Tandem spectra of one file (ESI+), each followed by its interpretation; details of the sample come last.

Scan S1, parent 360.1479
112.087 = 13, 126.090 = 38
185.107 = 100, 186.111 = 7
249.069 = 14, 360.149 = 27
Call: Not annotated. Observed at 463 s.

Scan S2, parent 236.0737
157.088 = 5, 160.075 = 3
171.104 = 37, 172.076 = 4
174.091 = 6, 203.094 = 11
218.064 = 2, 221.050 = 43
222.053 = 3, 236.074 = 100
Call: [M+H]+ of C12H13NO2S; best candidate, uncertain: 5-(dimethylamino)naphthalene-1-sulfinic acid, CN(C)c1cccc2c(S(=O)O)cccc12. (p = 0.54). Observed at 463 s.
Assigned peaks: 218.064 = C12H12NOS+ | 172.076 = C11H10NO+ | 160.075 = C10H10NO+
Candidates for C12H13NO2S [M+H]+, with the chance of each: 5-(dimethylamino)naphthalene-1-sulfinic acid, CN(C)c1cccc2c(S(=O)O)cccc12 (0.54) | none of these (0.46)

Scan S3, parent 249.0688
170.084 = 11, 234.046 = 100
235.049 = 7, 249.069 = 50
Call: C12H13N2O2S+; most likely C12H12N2O2S as [M+H]+. No structure assigned. (p = 0.80). Observed at 463 s.

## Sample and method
Source given for the study: environmental samples
Sample metadata: method: carbonyl derivatization
Project: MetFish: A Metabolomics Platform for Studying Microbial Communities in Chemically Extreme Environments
